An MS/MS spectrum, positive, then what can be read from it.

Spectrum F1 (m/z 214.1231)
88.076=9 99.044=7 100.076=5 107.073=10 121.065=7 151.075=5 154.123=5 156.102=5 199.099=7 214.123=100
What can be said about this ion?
Ion formula probably C14H16NO+. This scan alone may not settle the call. tR 1.1 min.

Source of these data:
Organism or sample type: Homo sapiens
Mass spectrometer: Q Exactive
This injection: clinical group: schizophrenia; method: positive mode, Q Exactive; material: stool
Dataset: Schizophrenia and aging study
MassIVE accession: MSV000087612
